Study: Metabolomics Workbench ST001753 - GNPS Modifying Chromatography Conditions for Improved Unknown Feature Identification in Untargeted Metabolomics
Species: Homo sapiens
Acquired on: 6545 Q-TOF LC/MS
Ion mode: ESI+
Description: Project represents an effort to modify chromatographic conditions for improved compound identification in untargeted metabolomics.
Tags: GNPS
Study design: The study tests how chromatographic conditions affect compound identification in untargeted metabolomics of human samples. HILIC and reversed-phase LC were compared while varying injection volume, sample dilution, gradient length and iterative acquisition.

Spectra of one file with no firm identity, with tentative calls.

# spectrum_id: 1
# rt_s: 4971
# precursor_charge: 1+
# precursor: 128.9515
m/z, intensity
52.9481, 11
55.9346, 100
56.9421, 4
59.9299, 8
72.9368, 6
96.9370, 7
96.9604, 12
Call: Likely inorganic or metal-containing ion. Estimated probability 0.80.

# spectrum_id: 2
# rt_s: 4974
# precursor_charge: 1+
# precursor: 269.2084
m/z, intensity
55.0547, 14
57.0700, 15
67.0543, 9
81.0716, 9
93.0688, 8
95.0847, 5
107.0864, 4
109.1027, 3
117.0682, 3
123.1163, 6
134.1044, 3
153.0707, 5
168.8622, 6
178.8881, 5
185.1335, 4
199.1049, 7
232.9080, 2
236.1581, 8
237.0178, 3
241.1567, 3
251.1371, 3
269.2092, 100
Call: By mass alone: 95.0847 C7H11+, 93.0688 C7H9+, 67.0543 C5H7+, 57.0700 C4H9+, 55.0547 C4H7+. No formula scored well. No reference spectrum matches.

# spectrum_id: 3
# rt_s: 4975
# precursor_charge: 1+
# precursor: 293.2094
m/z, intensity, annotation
55.0545, 24, C4H7+
67.0540, 71, C5H7+
69.0712, 31, 
81.0693, 95, C6H9+
83.0848, 54, C6H11+
93.0701, 63, C7H9+
97.1013, 24, C7H13+
105.0701, 23, C8H9+
107.0858, 23, C8H11+
119.0843, 39, C9H11+
121.1002, 40, C9H13+
125.0966, 31, C8H13O+
133.1038, 38, 
135.1168, 31, C10H15+
145.1018, 75, C11H13+
149.0952, 42, C10H13O+
149.1329, 25, C11H17+
163.1122, 28, C11H15O+
171.1212, 24, 
197.1334, 27, 
275.1992, 84, C18H27O2+ loss of H2O
293.2088, 100, C18H29O3+ (precursor)
Call: C18H29O3+; most likely C18H28O3 as [M+H]+. No structure assigned. Likely class: Fatty Acyls. Estimated probability 0.77.

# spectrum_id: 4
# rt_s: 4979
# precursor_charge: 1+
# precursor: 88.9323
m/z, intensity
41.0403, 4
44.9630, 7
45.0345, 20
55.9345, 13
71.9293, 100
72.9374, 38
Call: Likely inorganic or metal-containing ion. Estimated probability 0.80.

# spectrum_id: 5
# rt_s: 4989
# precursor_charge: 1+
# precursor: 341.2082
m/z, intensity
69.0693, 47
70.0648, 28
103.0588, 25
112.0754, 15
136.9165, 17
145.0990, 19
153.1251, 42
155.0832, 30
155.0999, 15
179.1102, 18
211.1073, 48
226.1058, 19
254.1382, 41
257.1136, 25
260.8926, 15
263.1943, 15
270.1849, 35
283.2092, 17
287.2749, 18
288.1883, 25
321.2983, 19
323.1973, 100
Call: Neutral losses: H2O to 323.1973. By mass alone: 112.0754 C6H10NO+, 70.0648 C4H8N+, 69.0693 C5H9+. Ranked ion formulas (unconfirmed): C17H29N2O5+, score 0.29. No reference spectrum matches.

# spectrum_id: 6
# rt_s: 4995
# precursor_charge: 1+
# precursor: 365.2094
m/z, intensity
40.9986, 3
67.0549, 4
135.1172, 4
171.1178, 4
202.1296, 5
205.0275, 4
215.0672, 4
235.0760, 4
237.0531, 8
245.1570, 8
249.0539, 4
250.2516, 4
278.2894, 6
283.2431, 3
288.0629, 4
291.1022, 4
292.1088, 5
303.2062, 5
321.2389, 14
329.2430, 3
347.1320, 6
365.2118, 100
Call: By mass alone: 135.1172 C10H15+. No formula scored well. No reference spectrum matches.

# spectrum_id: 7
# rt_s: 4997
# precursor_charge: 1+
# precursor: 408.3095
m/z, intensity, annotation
107.0852, 4, 
109.1002, 3, 
229.1559, 5, 
319.2409, 9, C24H31+ loss of H11NO4
337.2512, 46, C24H33O+ loss of H9NO3
338.2560, 4, 
355.2616, 100, C24H35O2+ loss of 2 H2O + NH3
356.2648, 8, 
373.2735, 34, C24H37O3+ loss of H2O + NH3
Call: [M+NH4]+ of C24H38O4; probably 7alpha-hydroxy-3-oxo-5beta-cholan-24-oate, CC(CCC(=O)O)C1CCC2C3C(O)CC4CC(=O)CCC4(C)C3CCC12C or a near isomer. Likely class: Steroids and steroid derivatives. Estimated probability 0.82.
Chance of each structure for C24H38O4 [M+NH4]+: 12alpha-hydroxy-3-oxo-5beta-cholan-24-oate, CC(CCC(=O)O)C1CCC2C3CCC4CC(=O)CCC4(C)C3CC(O)C12C: 0.28 | 7alpha-hydroxy-3-oxo-5beta-cholan-24-oate, CC(CCC(=O)O)C1CCC2C3C(O)CC4CC(=O)CCC4(C)C3CCC12C: 0.21 | CC(CCC(=O)O)C1CCC2C3CC(=O)C4CC(O)CCC4(C)C3CCC12C: 0.03 | not listed: 0.48

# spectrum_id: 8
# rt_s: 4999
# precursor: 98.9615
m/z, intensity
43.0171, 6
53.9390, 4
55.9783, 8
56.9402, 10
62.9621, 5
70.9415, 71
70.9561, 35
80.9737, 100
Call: Likely inorganic or metal-containing ion. Estimated probability 0.80.

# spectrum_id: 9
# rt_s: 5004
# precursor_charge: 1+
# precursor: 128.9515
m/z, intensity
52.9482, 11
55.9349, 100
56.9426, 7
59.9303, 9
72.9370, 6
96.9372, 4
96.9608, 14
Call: Likely inorganic or metal-containing ion. Estimated probability 0.80.

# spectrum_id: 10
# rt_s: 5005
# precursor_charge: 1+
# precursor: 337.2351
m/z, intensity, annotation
69.0689, 6, C5H9+
71.0861, 13, C5H11+
79.0534, 7, C6H7+
83.0848, 12, C6H11+
95.0105, 4, C3H4NaO2+
95.0853, 13, C7H11+
111.0440, 5, C6H7O2+
141.0678, 4, 
161.0947, 5, 
165.1625, 6, C12H21+
169.0997, 5, 
189.1266, 13, 
199.0850, 5, 
209.1149, 7, C10H18NaO3+
235.0691, 4, 
239.1776, 4, 
255.1732, 4, 
273.1822, 6, 
277.1768, 5, C15H26NaO3+ loss of C3H8O
291.1941, 12, 
319.2377, 10, 
337.2336, 100, C18H34NaO4+ (precursor)
Call: Ion formula probably C18H34NaO4+. The call may need more than this one scan. Estimated probability 0.58.

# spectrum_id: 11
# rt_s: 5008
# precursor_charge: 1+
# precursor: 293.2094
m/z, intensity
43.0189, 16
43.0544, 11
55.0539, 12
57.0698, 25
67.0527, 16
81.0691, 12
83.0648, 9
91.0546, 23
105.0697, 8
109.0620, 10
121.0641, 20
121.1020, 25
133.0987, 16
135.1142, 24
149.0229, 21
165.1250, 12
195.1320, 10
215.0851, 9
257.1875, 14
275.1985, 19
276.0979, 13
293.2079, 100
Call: Neutral losses: H2O to 275.1985, 2 H2O to 257.1875. By mass alone: 105.0697 C8H9+, 91.0546 C7H7+, 81.0691 C6H9+, 57.0698 C4H9+, 55.0539 C4H7+, 43.0544 C3H7+. No formula scored well. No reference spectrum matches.

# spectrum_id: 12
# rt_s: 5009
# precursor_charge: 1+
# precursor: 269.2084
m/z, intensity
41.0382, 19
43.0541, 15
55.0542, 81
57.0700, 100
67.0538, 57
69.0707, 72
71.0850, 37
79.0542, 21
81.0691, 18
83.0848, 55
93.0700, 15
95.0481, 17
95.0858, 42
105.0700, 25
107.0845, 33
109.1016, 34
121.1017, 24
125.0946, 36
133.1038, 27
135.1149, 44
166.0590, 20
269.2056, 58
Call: By mass alone: 107.0845 C8H11+, 83.0848 C6H11+, 81.0691 C6H9+, 71.0850 C5H11+, 67.0538 C5H7+, 57.0700 C4H9+, 55.0542 C4H7+, 43.0541 C3H7+, 41.0382 C3H5+. No formula scored well. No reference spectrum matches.

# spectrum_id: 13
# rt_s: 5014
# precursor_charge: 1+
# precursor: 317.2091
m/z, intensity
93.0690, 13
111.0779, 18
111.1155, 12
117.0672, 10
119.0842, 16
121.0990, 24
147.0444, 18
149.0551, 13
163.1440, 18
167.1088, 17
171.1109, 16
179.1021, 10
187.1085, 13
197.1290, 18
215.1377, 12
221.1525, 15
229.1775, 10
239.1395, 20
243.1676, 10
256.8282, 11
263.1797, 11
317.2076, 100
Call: Ion formula probably C18H30NaO3+.

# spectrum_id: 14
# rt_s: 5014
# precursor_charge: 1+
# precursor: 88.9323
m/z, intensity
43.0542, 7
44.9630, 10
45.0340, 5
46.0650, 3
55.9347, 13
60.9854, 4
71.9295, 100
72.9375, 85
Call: Likely inorganic or metal-containing ion. Estimated probability 0.80.

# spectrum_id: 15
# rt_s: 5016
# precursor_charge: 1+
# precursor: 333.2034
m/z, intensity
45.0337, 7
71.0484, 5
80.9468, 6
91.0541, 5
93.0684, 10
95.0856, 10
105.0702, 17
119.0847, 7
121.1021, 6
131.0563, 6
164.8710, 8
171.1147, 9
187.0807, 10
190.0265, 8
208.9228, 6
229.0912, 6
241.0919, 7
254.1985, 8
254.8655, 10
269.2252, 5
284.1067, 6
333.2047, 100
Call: Ion formula probably C18H30NaO4+.
